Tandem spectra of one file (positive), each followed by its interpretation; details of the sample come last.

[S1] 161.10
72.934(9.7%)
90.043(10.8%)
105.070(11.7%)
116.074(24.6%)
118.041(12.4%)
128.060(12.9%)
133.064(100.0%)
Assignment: Likely inorganic or metal-containing ion. This scan alone may not settle the call. RT 8.7 min.

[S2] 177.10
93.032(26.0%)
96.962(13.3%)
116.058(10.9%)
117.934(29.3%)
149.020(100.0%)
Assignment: Likely inorganic or metal-containing ion. This scan alone may not settle the call. RT 8.7 min.

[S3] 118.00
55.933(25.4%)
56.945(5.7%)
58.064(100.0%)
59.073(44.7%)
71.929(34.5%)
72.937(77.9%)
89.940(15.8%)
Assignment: Likely inorganic or metal-containing ion. RT 8.7 min.

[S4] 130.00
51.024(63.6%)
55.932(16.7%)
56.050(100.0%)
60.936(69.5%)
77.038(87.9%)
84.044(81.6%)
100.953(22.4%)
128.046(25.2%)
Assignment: Likely inorganic or metal-containing ion. This scan alone may not settle the call. RT 8.8 min.

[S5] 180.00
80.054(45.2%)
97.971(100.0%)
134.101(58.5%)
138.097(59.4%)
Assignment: Likely inorganic or metal-containing ion. This scan alone may not settle the call. RT 8.8 min.

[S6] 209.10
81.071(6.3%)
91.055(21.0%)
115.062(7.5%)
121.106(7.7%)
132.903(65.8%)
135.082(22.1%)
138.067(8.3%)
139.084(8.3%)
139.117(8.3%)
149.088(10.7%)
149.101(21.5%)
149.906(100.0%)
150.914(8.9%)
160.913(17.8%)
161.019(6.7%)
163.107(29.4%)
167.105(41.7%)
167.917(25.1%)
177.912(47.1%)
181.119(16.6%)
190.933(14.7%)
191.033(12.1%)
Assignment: Likely inorganic or metal-containing ion. This scan alone may not settle the call. RT 8.8 min.

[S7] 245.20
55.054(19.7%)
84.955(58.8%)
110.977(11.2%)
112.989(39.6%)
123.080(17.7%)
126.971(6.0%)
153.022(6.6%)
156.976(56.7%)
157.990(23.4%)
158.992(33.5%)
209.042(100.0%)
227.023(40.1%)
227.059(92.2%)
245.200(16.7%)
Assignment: Likely inorganic or metal-containing ion. This scan alone may not settle the call. RT 8.8 min.

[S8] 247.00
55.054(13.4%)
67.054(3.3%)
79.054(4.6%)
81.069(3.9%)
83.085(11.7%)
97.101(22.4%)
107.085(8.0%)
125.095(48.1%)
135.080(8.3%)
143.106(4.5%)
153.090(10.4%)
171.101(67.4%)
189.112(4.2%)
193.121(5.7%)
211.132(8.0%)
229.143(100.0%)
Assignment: Likely inorganic or metal-containing ion. This scan alone may not settle the call. RT 8.8 min.

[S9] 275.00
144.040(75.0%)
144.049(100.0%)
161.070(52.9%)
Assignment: Likely inorganic or metal-containing ion. This scan alone may not settle the call. RT 8.8 min.

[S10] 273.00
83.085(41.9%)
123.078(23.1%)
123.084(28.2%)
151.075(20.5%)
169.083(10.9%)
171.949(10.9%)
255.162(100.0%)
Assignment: Likely inorganic or metal-containing ion. This scan alone may not settle the call. RT 8.8 min.

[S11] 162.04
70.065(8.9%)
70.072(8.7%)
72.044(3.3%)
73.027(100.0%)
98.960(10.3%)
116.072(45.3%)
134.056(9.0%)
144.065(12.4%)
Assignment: Unassigned. RT 8.8 min.

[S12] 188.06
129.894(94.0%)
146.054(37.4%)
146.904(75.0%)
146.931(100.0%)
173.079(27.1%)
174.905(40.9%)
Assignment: Likely inorganic or metal-containing ion. This scan alone may not settle the call. RT 8.8 min.

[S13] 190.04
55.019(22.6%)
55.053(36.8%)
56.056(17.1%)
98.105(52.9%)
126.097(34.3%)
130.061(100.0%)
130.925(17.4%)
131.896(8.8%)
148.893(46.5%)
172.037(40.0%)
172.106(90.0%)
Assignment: Likely inorganic or metal-containing ion. This scan alone may not settle the call. RT 8.8 min.

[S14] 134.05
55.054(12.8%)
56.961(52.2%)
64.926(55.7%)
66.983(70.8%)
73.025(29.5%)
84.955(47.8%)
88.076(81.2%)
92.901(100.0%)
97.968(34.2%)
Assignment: Likely inorganic or metal-containing ion. This scan alone may not settle the call. RT 8.8 min.

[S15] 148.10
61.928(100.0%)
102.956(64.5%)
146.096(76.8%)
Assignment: Likely inorganic or metal-containing ion. This scan alone may not settle the call. RT 8.8 min.

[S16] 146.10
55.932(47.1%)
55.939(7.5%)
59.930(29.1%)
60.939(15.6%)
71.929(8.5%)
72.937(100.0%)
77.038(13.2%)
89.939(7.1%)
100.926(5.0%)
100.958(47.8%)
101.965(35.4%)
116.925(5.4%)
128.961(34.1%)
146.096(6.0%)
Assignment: Likely inorganic or metal-containing ion. RT 8.8 min.

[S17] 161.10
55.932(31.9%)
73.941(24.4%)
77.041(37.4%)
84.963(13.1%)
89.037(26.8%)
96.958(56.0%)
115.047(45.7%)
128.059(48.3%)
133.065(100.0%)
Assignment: Likely inorganic or metal-containing ion. This scan alone may not settle the call. RT 8.8 min.

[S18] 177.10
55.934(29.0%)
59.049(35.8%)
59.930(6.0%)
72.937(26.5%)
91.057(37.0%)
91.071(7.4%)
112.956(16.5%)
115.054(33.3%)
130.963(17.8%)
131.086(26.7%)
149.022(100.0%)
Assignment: Likely inorganic or metal-containing ion. This scan alone may not settle the call. RT 8.8 min.

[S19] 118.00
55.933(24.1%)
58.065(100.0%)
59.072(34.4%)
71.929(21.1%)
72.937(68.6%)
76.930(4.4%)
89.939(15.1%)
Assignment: Likely inorganic or metal-containing ion. RT 8.8 min.

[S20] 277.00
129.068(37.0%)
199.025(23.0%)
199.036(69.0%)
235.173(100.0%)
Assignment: Likely inorganic or metal-containing ion. This scan alone may not settle the call. RT 8.8 min.

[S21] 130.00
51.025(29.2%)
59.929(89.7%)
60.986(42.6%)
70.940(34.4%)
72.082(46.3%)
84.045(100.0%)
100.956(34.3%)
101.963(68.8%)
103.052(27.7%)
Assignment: Likely inorganic or metal-containing ion. This scan alone may not settle the call. RT 8.8 min.

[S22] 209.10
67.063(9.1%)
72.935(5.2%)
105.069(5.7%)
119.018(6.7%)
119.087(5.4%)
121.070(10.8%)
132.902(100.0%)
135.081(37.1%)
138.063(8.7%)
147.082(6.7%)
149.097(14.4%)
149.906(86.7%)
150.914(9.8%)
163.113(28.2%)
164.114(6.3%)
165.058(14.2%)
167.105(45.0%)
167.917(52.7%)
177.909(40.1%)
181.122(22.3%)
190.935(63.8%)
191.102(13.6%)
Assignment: Likely inorganic or metal-containing ion. RT 8.8 min.

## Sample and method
Source: Mus musculus
Acquired on: ABI Sciex 5600 TripleTOF
Study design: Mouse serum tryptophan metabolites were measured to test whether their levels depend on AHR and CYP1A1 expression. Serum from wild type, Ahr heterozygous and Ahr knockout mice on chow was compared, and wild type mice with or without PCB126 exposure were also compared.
Sample metadata: treatment: none (chow diet); genotype: Ahr heterozygous (Ahr+/-); material: serum; chromatography: Reversed phase; ACQUITY UPLC BEH C18 (100 x 2.1mm,1.7um)
Data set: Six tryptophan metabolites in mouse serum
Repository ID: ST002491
